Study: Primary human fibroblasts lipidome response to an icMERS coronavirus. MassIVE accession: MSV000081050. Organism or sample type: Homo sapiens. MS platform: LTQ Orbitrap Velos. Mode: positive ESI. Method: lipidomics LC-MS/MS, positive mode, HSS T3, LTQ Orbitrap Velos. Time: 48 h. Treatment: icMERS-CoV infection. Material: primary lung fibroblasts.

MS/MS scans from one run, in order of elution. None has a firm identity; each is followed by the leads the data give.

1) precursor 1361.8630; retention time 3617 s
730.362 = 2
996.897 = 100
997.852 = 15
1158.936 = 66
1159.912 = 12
Tentatively CCCCCCCCCCCCCC=CC(O)C(COC1OC(CO)C(OC2OC(CO)C(OC3OC(CO)C(O)C(O)C3NC(C)=O)C(OC3OC(CO)C(O)C(O)C3O)C2O)C(O)C1O)NC(=O)CCCCCCCCCCCCCCCCCCCCCCC or a related isomer (C68H126N2O23, [M+Na]+). A better scan would help confirm this.

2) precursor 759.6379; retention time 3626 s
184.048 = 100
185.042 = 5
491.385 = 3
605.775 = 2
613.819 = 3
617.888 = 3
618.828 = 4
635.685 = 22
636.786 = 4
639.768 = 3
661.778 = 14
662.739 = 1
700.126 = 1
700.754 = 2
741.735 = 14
Best ion formula, uncertain: C43H88N2O6P+.

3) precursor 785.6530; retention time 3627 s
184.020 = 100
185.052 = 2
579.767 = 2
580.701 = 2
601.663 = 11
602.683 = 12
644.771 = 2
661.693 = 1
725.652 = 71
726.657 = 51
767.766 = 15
Best ion formula, uncertain: C45H90N2O6P+.

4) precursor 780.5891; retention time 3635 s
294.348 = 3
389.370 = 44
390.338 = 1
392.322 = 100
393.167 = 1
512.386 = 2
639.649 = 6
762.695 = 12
Best ion formula, uncertain: C45H83NO7P+.

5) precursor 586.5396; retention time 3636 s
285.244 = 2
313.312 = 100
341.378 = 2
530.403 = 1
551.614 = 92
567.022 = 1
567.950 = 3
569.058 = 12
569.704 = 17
Best ion formula, uncertain: C35H72NO5+. Much of the strong signal is not assigned to this ion.

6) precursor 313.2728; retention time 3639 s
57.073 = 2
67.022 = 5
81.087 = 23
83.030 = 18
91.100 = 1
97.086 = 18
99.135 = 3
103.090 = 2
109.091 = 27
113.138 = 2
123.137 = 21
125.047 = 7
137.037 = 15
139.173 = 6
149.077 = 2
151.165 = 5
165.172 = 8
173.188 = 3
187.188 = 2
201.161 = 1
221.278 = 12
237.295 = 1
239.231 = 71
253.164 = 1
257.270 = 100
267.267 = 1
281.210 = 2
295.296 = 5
Ion formula C19H37O3+; adduct and structure open. A better scan would help confirm this. Much of the strong signal is not assigned to this ion.

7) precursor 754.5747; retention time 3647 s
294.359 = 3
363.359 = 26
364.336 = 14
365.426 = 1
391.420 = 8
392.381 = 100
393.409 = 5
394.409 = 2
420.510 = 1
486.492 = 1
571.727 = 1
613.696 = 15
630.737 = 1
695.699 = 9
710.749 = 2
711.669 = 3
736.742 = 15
Ion formula C43H81NO7P+; adduct and structure open. A better scan would help confirm this. Much of the strong signal is not assigned to this ion.

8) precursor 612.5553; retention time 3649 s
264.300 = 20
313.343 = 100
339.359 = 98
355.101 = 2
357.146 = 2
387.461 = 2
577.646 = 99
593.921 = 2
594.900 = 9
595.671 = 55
Best ion formula, uncertain: C37H74NO5+. Much of the strong signal is not assigned to this ion.
